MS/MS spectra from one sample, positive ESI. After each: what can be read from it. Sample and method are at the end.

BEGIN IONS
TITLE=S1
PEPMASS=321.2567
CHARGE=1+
321.2567 100 precursor
185.1321 6 C14H17+
197.1320 6 C15H17+
137.1322 5 C10H17+
306.2334 3 C23H30+•
265.1945 3 C20H25+ (loss of C4H8)
211.1474 3
237.1630 3
95.0858 3 C7H11+
199.1476 3 C15H19+
225.1633 3 C17H21+ (loss of C7H12)
81.0704 3 C6H9+
251.1785 2
183.1163 2 C14H15+
145.1008 2 C11H13+
123.1170 2 C9H15+
147.1163 2 C11H15+
239.1786 2
END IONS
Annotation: Ion formula probably C24H33+. This spectrum alone may not be enough to confirm it. Observed at 18.1 min. Collision energy 25.
Structure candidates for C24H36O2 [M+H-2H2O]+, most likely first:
- CC12CCC(O)CC1=CC(O)C1C2CCC2(C)C(C3=CCCC3)CCC12: 23%
- CC#CC(C)(O)C1CCC2C3CC=C4CC(O)CCC4(C)C3CCC21C: 5%
- CC12CCC(C3=CCCC3)CC1=CC(O)C1C2CCC2(C)C(O)CCC12: 5%
- not listed: 67%

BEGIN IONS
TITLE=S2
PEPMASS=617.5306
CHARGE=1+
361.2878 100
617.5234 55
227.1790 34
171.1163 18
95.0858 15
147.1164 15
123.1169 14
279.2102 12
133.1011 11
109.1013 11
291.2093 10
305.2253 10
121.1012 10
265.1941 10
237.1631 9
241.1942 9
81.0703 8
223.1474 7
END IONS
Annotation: Fragments with one fitting formula: 147.1164 C11H15+, 133.1011 C10H13+, 123.1169 C9H15+, 121.1012 C9H13+, 109.1013 C8H13+, 95.0858 C7H11+, 81.0703 C6H9+. Observed at 18.1 min. Collision energy 25.

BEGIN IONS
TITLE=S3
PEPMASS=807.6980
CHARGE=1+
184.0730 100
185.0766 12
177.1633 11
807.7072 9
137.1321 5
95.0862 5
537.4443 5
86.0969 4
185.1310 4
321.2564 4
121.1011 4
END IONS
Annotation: Fragments with one fitting formula: 137.1321 C10H17+, 95.0862 C7H11+. The spectrum may be mixed. Observed at 18.2 min. Collision energy 25.

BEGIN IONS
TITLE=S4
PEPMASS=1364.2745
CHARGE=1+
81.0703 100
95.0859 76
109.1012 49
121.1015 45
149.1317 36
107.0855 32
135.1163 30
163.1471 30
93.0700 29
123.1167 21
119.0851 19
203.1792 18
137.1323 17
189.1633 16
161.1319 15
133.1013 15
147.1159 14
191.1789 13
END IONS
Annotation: Fragments with one fitting formula: 137.1323 C10H17+, 135.1163 C10H15+, 133.1013 C10H13+, 123.1167 C9H15+, 121.1015 C9H13+, 119.0851 C9H11+, 109.1012 C8H13+, 107.0855 C8H11+, 95.0859 C7H11+, 93.0700 C7H9+, 81.0703 C6H9+. Observed at 18.9 min. Collision energy 25.

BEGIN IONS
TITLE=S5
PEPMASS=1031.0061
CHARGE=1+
703.6954 100 C47H91O3+
647.6330 64 C43H83O3+
85.1016 47 C6H13+
619.6032 31 C41H79O3+
731.7258 27 C49H95O3+
97.1015 25 C7H13+
757.7401 23
83.0859 21 C6H11+
339.2880 16
715.6588 16
111.1169 16 C8H15+
701.6797 16 C47H89O3+
661.6119 15 C43H81O4+
95.0858 15 C7H11+
675.6670 14 C45H87O3+
743.6909 13
102.1278 13
109.1013 12 C8H13+
END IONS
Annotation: Ion formula probably C67H132NO5+. Observed at 18.4 min. Collision energy 25.

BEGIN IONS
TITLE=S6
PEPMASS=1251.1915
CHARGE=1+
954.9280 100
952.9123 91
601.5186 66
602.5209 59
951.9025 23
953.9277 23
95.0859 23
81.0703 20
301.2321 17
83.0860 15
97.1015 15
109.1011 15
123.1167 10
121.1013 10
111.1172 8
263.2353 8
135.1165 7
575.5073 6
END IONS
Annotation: Fragments with one fitting formula: 135.1165 C10H15+, 123.1167 C9H15+, 121.1013 C9H13+, 111.1172 C8H15+, 109.1011 C8H13+, 97.1015 C7H13+, 95.0859 C7H11+, 83.0860 C6H11+, 81.0703 C6H9+. Observed at 19.0 min. Collision energy 25.

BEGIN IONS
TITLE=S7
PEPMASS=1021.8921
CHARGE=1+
177.1634 100 C13H21+
121.1011 52 C9H13+
95.0858 48 C7H11+
81.0704 31 C6H9+
137.1323 28 C10H17+
109.1013 26 C8H13+
537.4427 26
107.0856 25 C8H11+
189.1637 24 C14H21+
347.2733 22
149.1325 21 C11H17+
123.1168 19 C9H15+
119.0857 18 C9H11+
133.1011 18 C10H13+
175.1476 17 C13H19+
765.6502 16 C49H90KO3+
135.1167 15 C10H15+
171.1165 14 C13H15+
END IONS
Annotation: Ion formula probably C65H122KO5+. Observed at 18.1 min. Collision energy 25.

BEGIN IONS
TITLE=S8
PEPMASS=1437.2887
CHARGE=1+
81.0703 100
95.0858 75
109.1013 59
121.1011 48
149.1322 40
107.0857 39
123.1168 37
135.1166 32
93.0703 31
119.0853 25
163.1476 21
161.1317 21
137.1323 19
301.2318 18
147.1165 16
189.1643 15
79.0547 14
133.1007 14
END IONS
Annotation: Fragments with one fitting formula: 149.1322 C11H17+, 147.1165 C11H15+, 137.1323 C10H17+, 135.1166 C10H15+, 133.1007 C10H13+, 123.1168 C9H15+, 121.1011 C9H13+, 119.0853 C9H11+, 109.1013 C8H13+, 107.0857 C8H11+, 95.0858 C7H11+, 93.0703 C7H9+, 81.0703 C6H9+, 79.0547 C6H7+. Observed at 18.7 min. Collision energy 25.

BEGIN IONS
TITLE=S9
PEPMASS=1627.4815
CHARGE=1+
109.1012 100 C8H13+
81.0703 94 C6H9+
95.0861 86 C7H11+
107.0854 58 C8H11+
149.1322 53 C11H17+
135.1160 53
123.1165 52 C9H15+
121.1012 47 C9H13+
163.1476 42 C12H19+
102.1277 39 C6H16N+
161.1320 35 C12H17+
133.1006 34 C10H13+
93.0700 32 C7H9+
119.0852 28 C9H11+
97.1009 25 C7H13+
175.1476 25 C13H19+
177.1638 21 C13H21+
159.1165 21 C12H15+
END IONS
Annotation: Ion formula probably C102H196NO12+. Observed at 18.4 min. Collision energy 25.

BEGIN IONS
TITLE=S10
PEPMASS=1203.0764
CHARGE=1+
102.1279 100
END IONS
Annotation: Ion formula probably C79H142NO6+. The selected precursor is its M+2 isotope peak. Observed at 18.2 min. Collision energy 25.

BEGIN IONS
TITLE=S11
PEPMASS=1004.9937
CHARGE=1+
677.6801 100 C45H89O3+
619.6016 80 C41H79O3+
85.1016 62 C6H13+
647.6346 37 C43H83O3+
717.6754 34
731.7267 33 C49H95O3+
675.6653 20 C45H87O3+
102.1279 18
621.6175 18 C41H81O3+
703.6964 17 C47H91O3+
689.6435 16
705.7082 15
97.1015 14 C7H13+
95.0858 11 C7H11+
83.0859 11 C6H11+
99.1170 11 C7H15+
649.6511 11 C43H85O3+
661.6144 9
END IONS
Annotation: Ion formula probably C65H130NO5+. Observed at 18.4 min. Collision energy 25.

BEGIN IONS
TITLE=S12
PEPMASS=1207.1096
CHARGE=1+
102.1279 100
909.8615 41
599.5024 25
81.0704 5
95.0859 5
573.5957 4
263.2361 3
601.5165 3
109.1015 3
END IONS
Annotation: Fragments with one fitting formula: 102.1279 C6H16N+, 81.0704 C6H9+. Observed at 18.6 min. Collision energy 25.

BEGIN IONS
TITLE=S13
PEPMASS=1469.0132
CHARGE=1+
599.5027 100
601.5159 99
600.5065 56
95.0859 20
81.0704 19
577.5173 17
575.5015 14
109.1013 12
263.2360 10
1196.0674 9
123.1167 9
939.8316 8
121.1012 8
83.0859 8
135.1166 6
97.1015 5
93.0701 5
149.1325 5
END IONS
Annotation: The ion is C81H148NO17P2+. Much of the strong signal is not assigned to this ion. Observed at 18.3 min. Collision energy 25.

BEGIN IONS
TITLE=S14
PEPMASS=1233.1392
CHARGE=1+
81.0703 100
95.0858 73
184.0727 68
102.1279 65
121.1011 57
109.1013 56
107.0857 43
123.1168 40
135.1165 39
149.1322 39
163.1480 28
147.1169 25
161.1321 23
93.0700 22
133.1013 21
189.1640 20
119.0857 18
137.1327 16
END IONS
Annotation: Fragments with one fitting formula: 163.1480 C12H19+, 161.1321 C12H17+, 149.1322 C11H17+, 147.1169 C11H15+, 137.1327 C10H17+, 135.1165 C10H15+, 133.1013 C10H13+, 123.1168 C9H15+, 121.1011 C9H13+, 119.0857 C9H11+, 109.1013 C8H13+, 107.0857 C8H11+, 102.1279 C6H16N+, 95.0858 C7H11+, 93.0700 C7H9+, 81.0703 C6H9+. Observed at 18.1 min. Collision energy 25.

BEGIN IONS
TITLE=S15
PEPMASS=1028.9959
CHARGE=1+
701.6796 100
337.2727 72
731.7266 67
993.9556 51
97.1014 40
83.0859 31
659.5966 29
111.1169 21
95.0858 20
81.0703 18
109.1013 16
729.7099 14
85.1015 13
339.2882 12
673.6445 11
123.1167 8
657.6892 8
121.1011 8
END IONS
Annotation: Fragments with one fitting formula: 123.1167 C9H15+, 121.1011 C9H13+, 111.1169 C8H15+, 109.1013 C8H13+, 97.1014 C7H13+, 95.0858 C7H11+, 85.1015 C6H13+, 83.0859 C6H11+, 81.0703 C6H9+. Observed at 18.2 min. Collision energy 25.

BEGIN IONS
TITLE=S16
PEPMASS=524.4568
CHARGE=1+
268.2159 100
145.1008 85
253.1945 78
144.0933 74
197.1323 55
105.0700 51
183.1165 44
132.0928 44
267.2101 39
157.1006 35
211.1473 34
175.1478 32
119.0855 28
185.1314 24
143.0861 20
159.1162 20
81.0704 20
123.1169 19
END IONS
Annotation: Fragments with one fitting formula: 145.1008 C11H13+, 143.0861 C11H11+, 123.1169 C9H15+, 119.0855 C9H11+, 105.0700 C8H9+, 81.0704 C6H9+. Observed at 18.1 min. Collision energy 25.

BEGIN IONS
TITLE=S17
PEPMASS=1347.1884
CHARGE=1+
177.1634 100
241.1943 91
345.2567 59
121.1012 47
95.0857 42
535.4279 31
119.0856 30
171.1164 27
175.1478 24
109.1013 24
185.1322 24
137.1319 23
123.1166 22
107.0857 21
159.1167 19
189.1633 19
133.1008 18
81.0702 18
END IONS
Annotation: Fragments with one fitting formula: 171.1164 C13H15+, 159.1167 C12H15+, 133.1008 C10H13+, 123.1166 C9H15+, 121.1012 C9H13+, 119.0856 C9H11+, 109.1013 C8H13+, 107.0857 C8H11+, 95.0857 C7H11+, 81.0702 C6H9+. Observed at 18.5 min. Collision energy 25.

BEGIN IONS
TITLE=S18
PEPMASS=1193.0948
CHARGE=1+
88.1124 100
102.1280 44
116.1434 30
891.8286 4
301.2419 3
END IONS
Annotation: Fragments with one fitting formula: 116.1434 C7H18N+, 102.1280 C6H16N+, 88.1124 C5H14N+. Observed at 18.4 min. Collision energy 25.

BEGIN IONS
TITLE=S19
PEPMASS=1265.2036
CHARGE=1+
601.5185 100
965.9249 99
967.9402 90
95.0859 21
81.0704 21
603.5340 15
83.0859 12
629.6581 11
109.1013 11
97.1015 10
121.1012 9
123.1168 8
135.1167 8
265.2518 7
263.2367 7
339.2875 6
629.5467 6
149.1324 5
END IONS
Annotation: Fragments with one fitting formula: 149.1324 C11H17+, 135.1167 C10H15+, 123.1168 C9H15+, 121.1012 C9H13+, 109.1013 C8H13+, 97.1015 C7H13+, 95.0859 C7H11+, 83.0859 C6H11+, 81.0704 C6H9+. Observed at 18.9 min. Collision energy 25.

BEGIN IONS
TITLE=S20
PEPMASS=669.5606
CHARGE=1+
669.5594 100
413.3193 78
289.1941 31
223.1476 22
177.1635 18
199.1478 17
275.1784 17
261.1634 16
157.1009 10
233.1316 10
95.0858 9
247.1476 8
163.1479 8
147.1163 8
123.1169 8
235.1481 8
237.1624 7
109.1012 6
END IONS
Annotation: Fragments with one fitting formula: 163.1479 C12H19+, 157.1009 C12H13+, 147.1163 C11H15+, 123.1169 C9H15+, 109.1012 C8H13+, 95.0858 C7H11+. Observed at 18.1 min. Collision energy 25.

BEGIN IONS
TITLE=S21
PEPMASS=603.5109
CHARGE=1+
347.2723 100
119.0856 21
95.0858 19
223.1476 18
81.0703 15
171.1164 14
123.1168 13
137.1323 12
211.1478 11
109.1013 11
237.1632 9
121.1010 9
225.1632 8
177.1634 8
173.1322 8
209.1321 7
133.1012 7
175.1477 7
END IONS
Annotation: Candidate ion formulas, none certain: C42H67O2+ (96% of fragment height); C35H72O5P+ (100% of fragment height); C40H68NaO2+ (100% of fragment height). Assuming C42H67O2+: fragment formulas: 347.2723 C26H35+, 237.1632 C18H21+, 225.1632 C17H21+, 223.1476 C17H19+, 211.1478 C16H19+, 209.1321 C16H17+, 177.1634 C13H21+, 175.1477 C13H19+, 173.1322 C13H17+, 171.1164 C13H15+, 137.1323 C10H17+, 133.1012 C10H13+, 123.1168 C9H15+, 121.1010 C9H13+, 119.0856 C9H11+, 109.1013 C8H13+, 95.0858 C7H11+, 81.0703 C6H9+. Observed at 18.2 min. Collision energy 25.

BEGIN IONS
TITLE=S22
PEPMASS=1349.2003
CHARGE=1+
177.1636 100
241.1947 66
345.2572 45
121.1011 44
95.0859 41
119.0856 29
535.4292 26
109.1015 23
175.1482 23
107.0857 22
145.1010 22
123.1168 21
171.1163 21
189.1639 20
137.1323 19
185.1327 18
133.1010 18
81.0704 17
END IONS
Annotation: Fragments with one fitting formula: 171.1163 C13H15+, 145.1010 C11H13+, 137.1323 C10H17+, 133.1010 C10H13+, 123.1168 C9H15+, 121.1011 C9H13+, 119.0856 C9H11+, 109.1015 C8H13+, 107.0857 C8H11+, 95.0859 C7H11+, 81.0704 C6H9+. Observed at 18.6 min. Collision energy 25.

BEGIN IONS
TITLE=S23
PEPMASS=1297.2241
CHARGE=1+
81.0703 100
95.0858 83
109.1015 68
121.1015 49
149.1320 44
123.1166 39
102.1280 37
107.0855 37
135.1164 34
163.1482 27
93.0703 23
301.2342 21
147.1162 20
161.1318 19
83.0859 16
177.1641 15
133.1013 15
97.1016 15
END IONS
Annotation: Fragments with one fitting formula: 163.1482 C12H19+, 149.1320 C11H17+, 135.1164 C10H15+, 133.1013 C10H13+, 123.1166 C9H15+, 121.1015 C9H13+, 109.1015 C8H13+, 107.0855 C8H11+, 102.1280 C6H16N+, 97.1016 C7H13+, 95.0858 C7H11+, 93.0703 C7H9+, 83.0859 C6H11+, 81.0703 C6H9+. Observed at 18.8 min. Collision energy 25.

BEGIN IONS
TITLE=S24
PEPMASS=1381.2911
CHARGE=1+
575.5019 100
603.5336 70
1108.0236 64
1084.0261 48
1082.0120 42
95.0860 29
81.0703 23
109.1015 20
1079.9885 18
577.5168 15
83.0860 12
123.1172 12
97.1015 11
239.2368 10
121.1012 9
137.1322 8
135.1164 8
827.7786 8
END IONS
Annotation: Fragments with one fitting formula: 137.1322 C10H17+, 135.1164 C10H15+, 123.1172 C9H15+, 121.1012 C9H13+, 109.1015 C8H13+, 97.1015 C7H13+, 95.0860 C7H11+, 83.0860 C6H11+, 81.0703 C6H9+. Observed at 18.7 min. Collision energy 25.

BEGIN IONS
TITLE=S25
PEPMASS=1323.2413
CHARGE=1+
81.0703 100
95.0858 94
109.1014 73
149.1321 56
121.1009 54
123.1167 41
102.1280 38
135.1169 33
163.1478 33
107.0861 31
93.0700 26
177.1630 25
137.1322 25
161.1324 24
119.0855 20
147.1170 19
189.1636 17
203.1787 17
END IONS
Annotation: Fragments with one fitting formula: 163.1478 C12H19+, 161.1324 C12H17+, 149.1321 C11H17+, 147.1170 C11H15+, 137.1322 C10H17+, 135.1169 C10H15+, 123.1167 C9H15+, 121.1009 C9H13+, 119.0855 C9H11+, 109.1014 C8H13+, 107.0861 C8H11+, 102.1280 C6H16N+, 95.0858 C7H11+, 93.0700 C7H9+, 81.0703 C6H9+. Observed at 18.8 min. Collision energy 25.

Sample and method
Species: Mus musculus
Instrument: Thermo Q Exactive Plus Orbitrap
This injection: genotype: wild type; material: liver; treatment: 24 h fasting then N-acetylcysteine; time: 3 h NAC; method: positive mode, reversed phase C18
Data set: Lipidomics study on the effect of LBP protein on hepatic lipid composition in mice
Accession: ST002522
